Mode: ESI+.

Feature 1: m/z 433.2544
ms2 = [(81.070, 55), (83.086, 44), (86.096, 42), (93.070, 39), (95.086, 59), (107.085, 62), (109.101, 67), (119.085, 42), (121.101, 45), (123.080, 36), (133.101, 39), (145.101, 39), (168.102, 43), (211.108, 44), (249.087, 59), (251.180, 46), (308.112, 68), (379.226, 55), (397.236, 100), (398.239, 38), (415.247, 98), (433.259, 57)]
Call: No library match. Formula: undetermined. Small ions: 145.101 C11H13+, 133.101 C10H13+, 119.085 C9H11+, 109.101 C8H13+, 107.085 C8H11+, 95.086 C7H11+, 93.070 C7H9+, 86.096 C5H12N+, 83.086 C6H11+, 81.070 C6H9+. Often a marker: 86.096 (leucine or isoleucine immonium); isomers are possible. Observed at 3.1 min.

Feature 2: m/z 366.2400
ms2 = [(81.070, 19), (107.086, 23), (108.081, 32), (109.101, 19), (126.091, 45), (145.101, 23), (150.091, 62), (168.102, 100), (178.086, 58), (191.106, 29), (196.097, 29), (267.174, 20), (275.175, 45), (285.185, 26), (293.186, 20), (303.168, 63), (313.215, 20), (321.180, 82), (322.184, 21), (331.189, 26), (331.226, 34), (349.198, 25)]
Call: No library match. Formula: undetermined. Small ions: 145.101 C11H13+, 109.101 C8H13+, 108.081 C7H10N+, 107.086 C8H11+, 81.070 C6H9+. Observed at 3.1 min.

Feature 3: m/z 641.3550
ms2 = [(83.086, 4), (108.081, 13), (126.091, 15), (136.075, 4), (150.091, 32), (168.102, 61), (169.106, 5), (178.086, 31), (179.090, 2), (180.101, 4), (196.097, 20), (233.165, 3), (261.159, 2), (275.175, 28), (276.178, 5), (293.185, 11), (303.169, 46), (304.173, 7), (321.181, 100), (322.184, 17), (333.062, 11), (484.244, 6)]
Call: Best ion formula, uncertain: C34H49N4O8+. Another ion of the same compound would help confirm this. Estimated probability 0.86. Observed at 3.1 min.
Annotated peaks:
108.081 C7H10N+
126.091 C7H12NO+
150.091 C9H12NO+
168.102 C9H14NO2+
178.086 C10H12NO2+
196.097 C10H14NO3+
275.175 C16H23N2O2+
293.185 C16H25N2O3+
303.169 C17H23N2O3+
321.181 C17H25N2O4+
484.244 C26H34N3O6+

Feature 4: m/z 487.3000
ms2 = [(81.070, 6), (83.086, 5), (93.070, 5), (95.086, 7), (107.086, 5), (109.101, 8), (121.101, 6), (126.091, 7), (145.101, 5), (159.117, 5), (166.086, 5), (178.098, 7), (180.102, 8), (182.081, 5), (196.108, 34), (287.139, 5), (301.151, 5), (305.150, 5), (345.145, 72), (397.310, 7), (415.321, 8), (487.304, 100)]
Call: Best ion formula, uncertain: C25H39N6O4+. This scan alone may not settle the call. Estimated probability 0.83. Observed at 3.1 min.
Annotated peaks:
81.070 C6H9+
83.086 C6H11+
93.070 C7H9+
95.086 C7H11+
107.086 C8H11+
109.101 C8H13+
126.091 C7H12NO+
145.101 C11H13+
159.117 C12H15+
166.086 C9H12NO2+
178.098 C9H12N3O+
180.102 C10H14NO2+
182.081 C9H12NO3+
196.108 C9H14N3O2+
287.139 C16H19N2O3+
305.150 C16H21N2O4+
345.145 C16H19N5O4+•
487.304 precursor

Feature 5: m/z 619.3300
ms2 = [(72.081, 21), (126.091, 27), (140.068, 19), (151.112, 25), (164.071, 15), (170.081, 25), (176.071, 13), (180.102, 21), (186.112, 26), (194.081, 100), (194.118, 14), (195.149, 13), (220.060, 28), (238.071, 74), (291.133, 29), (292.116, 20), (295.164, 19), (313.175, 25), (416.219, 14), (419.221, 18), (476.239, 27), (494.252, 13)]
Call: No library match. Formula: undetermined. Small ions: 72.081 C4H10N+. Observed at 3.1 min.

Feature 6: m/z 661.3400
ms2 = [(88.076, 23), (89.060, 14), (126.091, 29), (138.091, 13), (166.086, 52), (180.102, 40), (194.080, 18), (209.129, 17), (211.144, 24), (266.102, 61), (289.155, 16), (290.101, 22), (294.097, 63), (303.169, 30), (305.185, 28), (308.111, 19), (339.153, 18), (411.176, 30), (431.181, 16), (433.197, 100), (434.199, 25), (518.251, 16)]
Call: Best ion formula, uncertain: C33H49N4O10+. Estimated probability 0.52. Observed at 3.1 min.
Annotated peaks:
88.076 C4H10NO+
89.060 C4H9O2+
126.091 C7H12NO+
138.091 C8H12NO+
166.086 C9H12NO2+
180.102 C10H14NO2+
194.080 C10H12NO3+
209.129 C11H17N2O2+
211.144 C11H19N2O2+
266.102 C13H16NO5+
289.155 C16H21N2O3+
294.097 C14H16NO6+
303.169 C17H23N2O3+
305.185 C17H25N2O3+
411.176 C19H27N2O8+
431.181 C22H27N2O7+
433.197 C22H29N2O7+

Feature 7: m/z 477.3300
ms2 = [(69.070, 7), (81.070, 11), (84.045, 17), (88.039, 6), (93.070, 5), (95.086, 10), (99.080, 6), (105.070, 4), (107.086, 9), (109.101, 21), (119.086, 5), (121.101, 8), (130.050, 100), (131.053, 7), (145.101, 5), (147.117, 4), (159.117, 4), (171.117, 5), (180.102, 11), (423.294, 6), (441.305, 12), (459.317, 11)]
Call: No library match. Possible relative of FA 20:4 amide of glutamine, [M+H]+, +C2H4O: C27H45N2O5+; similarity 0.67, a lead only. Formula: undetermined. Small ions: 130.050 C5H8NO3+, 119.086 C9H11+, 109.101 C8H13+, 107.086 C8H11+, 95.086 C7H11+, 93.070 C7H9+, 88.039 C3H6NO2+, 84.045 C4H6NO+, 81.070 C6H9+, 69.070 C5H9+. Often a marker: 84.045 (glutamate or glutamine fragment); isomers are possible. Observed at 3.1 min.

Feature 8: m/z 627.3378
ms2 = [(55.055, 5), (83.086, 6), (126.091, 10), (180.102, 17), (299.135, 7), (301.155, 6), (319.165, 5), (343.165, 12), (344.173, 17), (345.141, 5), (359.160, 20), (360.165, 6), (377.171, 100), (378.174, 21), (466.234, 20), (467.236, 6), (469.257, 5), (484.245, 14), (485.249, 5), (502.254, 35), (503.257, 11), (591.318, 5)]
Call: Best ion formula, uncertain: C33H47N4O8+. Estimated probability 0.63. Observed at 3.1 min.
Annotated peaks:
55.055 C4H7+
83.086 C6H11+
126.091 C7H12NO+
180.102 C10H14NO2+
299.135 C12H19N4O5+
301.155 C17H21N2O3+
319.165 C17H23N2O4+
343.165 C19H23N2O4+
345.141 C13H21N4O7+
359.160 C19H23N2O5+
377.171 C19H25N2O6+
466.234 C26H32N3O5+
484.245 C26H34N3O6+
502.254 C26H36N3O7+
591.318 C33H43N4O6+

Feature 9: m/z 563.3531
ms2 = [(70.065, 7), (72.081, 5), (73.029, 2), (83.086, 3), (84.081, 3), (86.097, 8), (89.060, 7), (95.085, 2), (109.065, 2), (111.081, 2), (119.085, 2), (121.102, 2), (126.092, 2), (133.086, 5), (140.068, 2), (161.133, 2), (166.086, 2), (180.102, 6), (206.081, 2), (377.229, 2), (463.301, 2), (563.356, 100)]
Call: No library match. Tentative formulas, best first: C27H51N2O10+, score 0.15. Small ions: 161.133 C12H17+, 133.086 C6H13O3+, 119.085 C9H11+, 111.081 C7H11O+, 109.065 C7H9O+, 95.085 C7H11+, 89.060 C4H9O2+, 86.097 C5H12N+, 84.081 C5H10N+, 83.086 C6H11+, 73.029 C3H5O2+, 72.081 C4H10N+, 70.065 C4H8N+. Often a marker: 133.086 (polyethylene glycol unit), 89.060 (polyethylene glycol unit), 86.097 (leucine or isoleucine immonium); isomers are possible. Observed at 3.1 min.

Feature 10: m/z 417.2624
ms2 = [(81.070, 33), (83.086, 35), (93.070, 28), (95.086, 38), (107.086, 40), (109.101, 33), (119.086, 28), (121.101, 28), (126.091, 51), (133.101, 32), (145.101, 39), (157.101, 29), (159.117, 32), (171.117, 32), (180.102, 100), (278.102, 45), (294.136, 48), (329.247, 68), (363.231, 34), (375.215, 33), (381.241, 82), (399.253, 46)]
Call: Ion formula C25H37O5+; adduct and structure open. Estimated probability 0.99. Observed at 3.1 min.
Annotated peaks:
81.070 C6H9+
83.086 C6H11+
93.070 C7H9+
95.086 C7H11+
107.086 C8H11+
109.101 C8H13+
119.086 C9H11+
133.101 C10H13+
145.101 C11H13+
157.101 C12H13+
159.117 C12H15+
171.117 C13H15+
329.247 C22H33O2+
363.231 C25H31O2+
375.215 C22H31O5+
381.241 C25H33O3+
399.253 C25H35O4+

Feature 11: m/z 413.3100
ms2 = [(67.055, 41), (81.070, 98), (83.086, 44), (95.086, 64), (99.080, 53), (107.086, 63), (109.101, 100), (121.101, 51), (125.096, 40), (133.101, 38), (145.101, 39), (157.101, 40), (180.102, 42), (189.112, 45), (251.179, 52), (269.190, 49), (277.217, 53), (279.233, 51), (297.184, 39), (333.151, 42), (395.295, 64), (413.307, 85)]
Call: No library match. Formula: undetermined. Small ions: 157.101 C12H13+, 145.101 C11H13+, 133.101 C10H13+, 109.101 C8H13+, 107.086 C8H11+, 95.086 C7H11+, 83.086 C6H11+, 81.070 C6H9+, 67.055 C5H7+. Observed at 3.1 min.

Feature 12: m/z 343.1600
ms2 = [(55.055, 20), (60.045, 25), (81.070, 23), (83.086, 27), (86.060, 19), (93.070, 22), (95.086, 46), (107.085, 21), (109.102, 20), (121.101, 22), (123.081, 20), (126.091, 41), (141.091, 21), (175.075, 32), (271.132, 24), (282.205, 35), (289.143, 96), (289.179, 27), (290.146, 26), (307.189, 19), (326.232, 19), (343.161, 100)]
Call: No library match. Formula: undetermined. Small ions: 109.102 C8H13+, 107.085 C8H11+, 95.086 C7H11+, 93.070 C7H9+, 86.060 C4H8NO+, 83.086 C6H11+, 81.070 C6H9+, 60.045 C2H6NO+, 55.055 C4H7+. Observed at 3.1 min.

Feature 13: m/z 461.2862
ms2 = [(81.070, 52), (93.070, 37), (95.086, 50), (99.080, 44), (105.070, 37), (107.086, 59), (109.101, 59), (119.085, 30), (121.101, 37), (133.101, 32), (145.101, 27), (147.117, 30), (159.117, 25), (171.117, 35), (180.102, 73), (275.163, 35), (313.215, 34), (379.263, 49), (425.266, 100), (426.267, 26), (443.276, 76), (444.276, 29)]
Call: Best ion formula, uncertain: C27H41O6+. This scan alone may not settle the call. Estimated probability 0.71. Observed at 3.1 min.
Annotated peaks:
81.070 C6H9+
93.070 C7H9+
95.086 C7H11+
99.080 C6H11O+
105.070 C8H9+
107.086 C8H11+
109.101 C8H13+
119.085 C9H11+
133.101 C10H13+
145.101 C11H13+
147.117 C11H15+
159.117 C12H15+
171.117 C13H15+
275.163 C17H23O3+
313.215 C21H29O2+
379.263 C26H35O2+
425.266 C27H37O4+
Candidates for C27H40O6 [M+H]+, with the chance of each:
Lucidenic acid N, CC(CCC(=O)O)C1CC(=O)C2(C)C3=C(C(=O)CC12C)C1(C)CCC(O)C(C)(C)C1CC3O (14%)
CC1CCC2(OC1)OC1CC3C4CCC5CC(=O)OCCC5(C)C4CC(=O)OC3(C)C1C2C (4%)
other (82%)

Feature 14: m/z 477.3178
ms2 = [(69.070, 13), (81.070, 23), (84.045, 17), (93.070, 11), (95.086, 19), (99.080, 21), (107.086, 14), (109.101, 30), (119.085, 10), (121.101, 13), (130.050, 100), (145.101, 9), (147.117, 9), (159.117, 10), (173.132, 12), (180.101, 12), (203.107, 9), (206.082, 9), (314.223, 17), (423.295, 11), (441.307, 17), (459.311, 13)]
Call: Best ion formula, uncertain: C28H45O6+. This scan alone may not settle the call. Estimated probability 0.75. Observed at 3.2 min.
Annotated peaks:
69.070 C5H9+
81.070 C6H9+
93.070 C7H9+
95.086 C7H11+
99.080 C6H11O+
107.086 C8H11+
109.101 C8H13+
119.085 C9H11+
145.101 C11H13+
147.117 C11H15+
159.117 C12H15+
173.132 C13H17+
203.107 C13H15O2+
314.223 C21H30O2+•
459.311 C28H43O5+

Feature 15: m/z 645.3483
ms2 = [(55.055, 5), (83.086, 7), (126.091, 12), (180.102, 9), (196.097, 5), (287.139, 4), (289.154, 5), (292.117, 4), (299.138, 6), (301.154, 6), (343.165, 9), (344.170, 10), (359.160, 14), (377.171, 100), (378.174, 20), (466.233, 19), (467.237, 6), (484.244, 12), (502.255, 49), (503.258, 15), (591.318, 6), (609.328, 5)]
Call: Ion C33H49N4O9+, likely [M+H]+ of C33H48N4O9; structure open. Estimated probability 0.76. Observed at 3.2 min.
Annotated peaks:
55.055 C4H7+
83.086 C6H11+
126.091 C7H12NO+
180.102 C10H14NO2+
196.097 C10H14NO3+
287.139 C16H19N2O3+
289.154 C16H21N2O3+
292.117 C15H18NO5+
299.138 C17H19N2O3+
301.154 C17H21N2O3+
343.165 C19H23N2O4+
344.170 C16H26NO7+
359.160 C19H23N2O5+
377.171 C19H25N2O6+
466.233 C26H32N3O5+
484.244 C26H34N3O6+
502.255 C26H36N3O7+
591.318 C33H43N4O6+
609.328 C33H45N4O7+

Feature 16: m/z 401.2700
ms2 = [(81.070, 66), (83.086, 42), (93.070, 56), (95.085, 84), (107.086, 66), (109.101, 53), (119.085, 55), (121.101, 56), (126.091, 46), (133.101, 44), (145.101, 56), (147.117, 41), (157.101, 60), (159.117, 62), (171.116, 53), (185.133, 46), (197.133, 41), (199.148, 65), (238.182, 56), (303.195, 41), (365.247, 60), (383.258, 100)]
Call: Best ion formula, uncertain: C25H37O4+. Estimated probability 0.89. Observed at 3.2 min.
Annotated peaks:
81.070 C6H9+
83.086 C6H11+
93.070 C7H9+
95.085 C7H11+
107.086 C8H11+
109.101 C8H13+
119.085 C9H11+
133.101 C10H13+
145.101 C11H13+
147.117 C11H15+
157.101 C12H13+
159.117 C12H15+
171.116 C13H15+
185.133 C14H17+
197.133 C15H17+
199.148 C15H19+
303.195 C19H27O3+
365.247 C25H33O2+
383.258 C25H35O3+
Candidates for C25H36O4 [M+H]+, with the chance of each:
Neocyclocitrinol C, CC(=CC(O)C(C)O)C1CCC2C3=CC(=O)C4CC(=CCC(O)C4)C3CCC12C (24%)
Cyclocitrinol, CC(O)C=CC(C)(O)C1CCC2C3=CC(=O)C4CC(=CCC(O)C4)C3CCC21C (14%)
CC(=O)CCC(C)C1CCC2C3C(=O)CC4CC(=O)CCC4(C)C3CC(=O)C12C (4%)
other (58%)

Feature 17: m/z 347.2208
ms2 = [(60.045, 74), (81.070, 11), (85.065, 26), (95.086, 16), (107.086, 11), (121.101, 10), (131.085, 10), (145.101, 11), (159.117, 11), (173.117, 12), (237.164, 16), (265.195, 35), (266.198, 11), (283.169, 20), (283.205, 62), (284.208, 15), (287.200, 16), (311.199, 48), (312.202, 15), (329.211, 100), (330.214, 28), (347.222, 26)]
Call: Ion C21H31O4+, likely [M+H]+ of C21H30O4; structure open. Estimated probability 0.84. Observed at 3.2 min.
Annotated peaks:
81.070 C6H9+
85.065 C5H9O+
95.086 C7H11+
107.086 C8H11+
131.085 C10H11+
145.101 C11H13+
159.117 C12H15+
173.117 C9H17O3+
237.164 C18H21+
265.195 C20H25+
283.169 C19H23O2+
283.205 C20H27O+
287.200 C19H27O2+
311.199 C21H27O2+
329.211 C21H29O3+
347.222 precursor

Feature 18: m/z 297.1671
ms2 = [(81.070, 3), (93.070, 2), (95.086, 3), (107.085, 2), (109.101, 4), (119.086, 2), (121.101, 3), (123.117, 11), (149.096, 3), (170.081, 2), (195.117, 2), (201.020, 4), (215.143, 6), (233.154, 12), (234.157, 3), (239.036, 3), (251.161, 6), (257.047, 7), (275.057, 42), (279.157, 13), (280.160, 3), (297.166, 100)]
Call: Best ion formula, uncertain: C14H26NaO5+. This scan alone may not settle the call. Observed at 3.2 min.

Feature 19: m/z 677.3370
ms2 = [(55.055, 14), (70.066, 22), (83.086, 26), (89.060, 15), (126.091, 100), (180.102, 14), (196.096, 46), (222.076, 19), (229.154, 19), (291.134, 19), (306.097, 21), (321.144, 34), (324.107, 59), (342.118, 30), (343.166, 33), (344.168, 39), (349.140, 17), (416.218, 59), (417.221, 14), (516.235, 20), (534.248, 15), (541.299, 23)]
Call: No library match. Formula: undetermined. Small ions: 89.060 C4H9O2+, 83.086 C6H11+, 70.066 C4H8N+, 55.055 C4H7+. Often a marker: 70.066 (proline immonium); isomers are possible. Observed at 3.2 min.

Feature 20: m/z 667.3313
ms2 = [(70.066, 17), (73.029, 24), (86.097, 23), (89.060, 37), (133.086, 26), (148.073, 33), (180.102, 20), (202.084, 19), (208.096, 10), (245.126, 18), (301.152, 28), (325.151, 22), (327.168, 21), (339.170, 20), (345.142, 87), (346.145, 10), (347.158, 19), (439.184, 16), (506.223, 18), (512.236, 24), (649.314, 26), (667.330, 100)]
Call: Ion C33H48N4NaO9+, likely [M+Na]+ of C33H48N4O9; structure open. Estimated probability 0.76. Observed at 3.2 min.
Annotated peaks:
70.066 C4H8N+
73.029 C3H5O2+
86.097 C5H12N+
148.073 C7H11NNaO+
180.102 C10H14NO2+
202.084 C10H13NNaO2+
208.096 C11H14NO3+
667.330 precursor

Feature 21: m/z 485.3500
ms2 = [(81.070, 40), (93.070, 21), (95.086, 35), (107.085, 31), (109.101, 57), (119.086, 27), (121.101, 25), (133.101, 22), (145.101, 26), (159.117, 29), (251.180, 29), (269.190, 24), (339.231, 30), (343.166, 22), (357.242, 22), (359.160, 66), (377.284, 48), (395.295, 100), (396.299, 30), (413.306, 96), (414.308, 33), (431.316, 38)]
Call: Best ion formula, uncertain: C27H49O7+. Estimated probability 0.59. Observed at 3.2 min.
Annotated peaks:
81.070 C6H9+
93.070 C7H9+
95.086 C7H11+
107.085 C8H11+
109.101 C8H13+
119.086 C9H11+
133.101 C10H13+
145.101 C11H13+
159.117 C12H15+
251.180 C19H23+
395.295 C27H39O2+
413.306 C27H41O3+
431.316 C27H43O4+

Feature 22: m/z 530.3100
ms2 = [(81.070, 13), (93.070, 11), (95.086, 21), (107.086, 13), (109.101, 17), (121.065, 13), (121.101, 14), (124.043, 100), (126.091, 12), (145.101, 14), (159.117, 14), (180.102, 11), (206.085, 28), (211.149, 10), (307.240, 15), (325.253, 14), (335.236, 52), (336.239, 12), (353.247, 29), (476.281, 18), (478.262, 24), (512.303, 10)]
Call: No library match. Formula: undetermined. Mass differences fit 3 H2O to 476.281. Small ions: 159.117 C12H15+, 145.101 C11H13+, 109.101 C8H13+, 107.086 C8H11+, 95.086 C7H11+, 93.070 C7H9+, 81.070 C6H9+. Observed at 3.2 min.

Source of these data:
Sample origin: Rattus norvegicus
Instrument: Q Exactive
Material: feces
Dataset: ONR RatStudy
Tags: Sleep Deprivation
